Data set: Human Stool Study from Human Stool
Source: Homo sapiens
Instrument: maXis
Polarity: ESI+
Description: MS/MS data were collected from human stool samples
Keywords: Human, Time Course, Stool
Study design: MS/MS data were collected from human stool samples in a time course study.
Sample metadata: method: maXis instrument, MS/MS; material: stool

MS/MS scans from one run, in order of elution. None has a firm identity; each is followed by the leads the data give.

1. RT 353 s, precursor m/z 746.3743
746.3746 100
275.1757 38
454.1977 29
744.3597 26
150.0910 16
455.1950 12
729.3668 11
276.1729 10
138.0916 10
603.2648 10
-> Formula candidates: C39H56NO13+ (96% of fragment height).

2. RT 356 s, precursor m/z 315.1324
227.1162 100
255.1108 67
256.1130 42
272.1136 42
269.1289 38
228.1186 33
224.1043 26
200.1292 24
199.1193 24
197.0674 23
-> Best ion formula, uncertain: C17H19N2O4+.
Peak assignments: m/z 255.1108 C15H15N2O2+ (loss of C2H4O2) | m/z 269.1289 C16H17N2O2+ (loss of CH2O2)

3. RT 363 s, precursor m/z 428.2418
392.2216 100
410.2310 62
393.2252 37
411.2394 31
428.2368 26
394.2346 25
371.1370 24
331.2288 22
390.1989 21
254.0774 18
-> Best ion formula, uncertain: C25H34NO5+.
Peak assignments: m/z 331.2288 C21H31O3+ (loss of C4H3NO2) | m/z 392.2216 C25H30NO3+ (loss of 2 H2O) | m/z 410.2310 C25H32NO4+ (loss of H2O)

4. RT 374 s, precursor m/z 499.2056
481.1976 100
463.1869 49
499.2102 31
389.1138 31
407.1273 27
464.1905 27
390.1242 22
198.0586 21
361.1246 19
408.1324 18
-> Losses from the precursor: H2O to 481.1976, 2 H2O to 463.1869.

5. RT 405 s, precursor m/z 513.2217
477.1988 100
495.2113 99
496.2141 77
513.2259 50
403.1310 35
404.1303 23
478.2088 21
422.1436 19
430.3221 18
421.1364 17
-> Losses from the precursor: H2O to 495.2113, 2 H2O to 477.1988.

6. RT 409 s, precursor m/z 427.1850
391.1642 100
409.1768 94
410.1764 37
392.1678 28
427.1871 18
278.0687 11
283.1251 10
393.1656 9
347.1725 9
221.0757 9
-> Best ion formula, uncertain: C23H27N2O6+.
Peak assignments: m/z 221.0757 C7H13N2O6+ | m/z 283.1251 C20H15N2+ | m/z 391.1642 C23H23N2O4+ (loss of 2 H2O) | m/z 409.1768 C23H25N2O5+ (loss of H2O) | m/z 427.1871 C23H27N2O6+ (precursor)

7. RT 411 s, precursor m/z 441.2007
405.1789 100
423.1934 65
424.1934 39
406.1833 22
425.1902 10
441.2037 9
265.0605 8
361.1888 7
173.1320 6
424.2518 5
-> Ion C24H29N2O6+, likely [M+H]+ of C24H28N2O6; structure open.
Peak assignments: m/z 173.1320 C13H17+ | m/z 265.0605 C15H9N2O3+ | m/z 405.1789 C24H25N2O4+ (loss of 2 H2O) | m/z 423.1934 C24H27N2O5+ (loss of H2O) | m/z 441.2037 C24H29N2O6+ (precursor)

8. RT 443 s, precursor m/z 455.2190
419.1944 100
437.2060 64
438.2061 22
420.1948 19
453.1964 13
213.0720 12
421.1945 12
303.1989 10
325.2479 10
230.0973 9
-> Losses from the precursor: H2O to 437.2060.

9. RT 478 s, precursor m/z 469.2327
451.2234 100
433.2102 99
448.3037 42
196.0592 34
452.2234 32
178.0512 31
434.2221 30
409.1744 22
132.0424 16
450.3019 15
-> Best ion formula, uncertain: C26H33N2O6+.
Peak assignments: m/z 178.0512 C9H8NO3+ | m/z 196.0592 C9H10NO4+ | m/z 409.1744 C23H25N2O5+ (loss of C3H8O) | m/z 433.2102 C26H29N2O4+ (loss of 2 H2O) | m/z 451.2234 C26H31N2O5+ (loss of H2O)

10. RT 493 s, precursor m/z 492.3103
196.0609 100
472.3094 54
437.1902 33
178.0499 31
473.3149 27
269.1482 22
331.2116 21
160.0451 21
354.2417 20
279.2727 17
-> Best ion formula, uncertain: C31H42NO4+. This ion alone may not settle the call. Some main peaks are unassigned, so the spectrum may be mixed.

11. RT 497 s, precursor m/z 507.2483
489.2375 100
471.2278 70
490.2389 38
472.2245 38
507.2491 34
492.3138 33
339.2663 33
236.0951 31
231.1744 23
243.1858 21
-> Losses from the precursor: H2O to 489.2375, 2 H2O to 471.2278.

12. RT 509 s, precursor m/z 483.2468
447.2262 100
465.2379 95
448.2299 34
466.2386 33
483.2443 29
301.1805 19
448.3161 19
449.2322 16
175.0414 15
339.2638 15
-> Losses from the precursor: H2O to 465.2379, 2 H2O to 447.2262.

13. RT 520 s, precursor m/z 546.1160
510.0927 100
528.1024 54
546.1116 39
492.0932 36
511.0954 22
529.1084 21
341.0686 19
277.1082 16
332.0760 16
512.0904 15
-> Best ion formula, uncertain: C27H20N3O10+. A better scan would help confirm this.
Structure candidates for C27H19N3O10 [M+H]+, most likely first: O=C(O)c1cc(N=C2C=C(Nc3ccc(O)c(C(=O)O)c3)C(=Nc3ccc(O)c(C(=O)O)c3)C=C2O)ccc1O, p=0.10 | none of these, p=0.90
Peak assignments: m/z 492.0932 C25H18NO10+ (loss of C2H2N2) | m/z 510.0927 C27H16N3O8+ (loss of 2 H2O) | m/z 528.1024 C27H18N3O9+ (loss of H2O) | m/z 546.1116 C27H20N3O10+ (precursor)

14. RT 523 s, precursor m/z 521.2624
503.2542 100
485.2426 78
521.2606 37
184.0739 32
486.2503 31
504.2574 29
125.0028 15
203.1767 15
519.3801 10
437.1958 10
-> Formula candidates: C30H37N2O6+ (81% of fragment height). Losses from the precursor: H2O to 503.2542, 2 H2O to 485.2426.

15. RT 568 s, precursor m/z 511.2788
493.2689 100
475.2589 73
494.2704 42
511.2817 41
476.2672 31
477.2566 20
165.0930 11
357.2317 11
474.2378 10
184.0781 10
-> Best ion formula, uncertain: C29H39N2O6+.
Structure candidates for C29H38N2O6 [M+H]+, most likely first: Maltophilin, CCC1CC2CC3C4CC=CC(=O)NCCC(O)C5NC(=O)C(=C(O)C=CC4CC(=O)C3C2C1C)C5=O, p=0.31 | none of these, p=0.69
Peak assignments: m/z 165.0930 C10H13O2+ | m/z 184.0781 C12H10NO+ | m/z 475.2589 C29H35N2O4+ (loss of 2 H2O) | m/z 493.2689 C29H37N2O5+ (loss of H2O) | m/z 511.2817 C29H39N2O6+ (precursor)
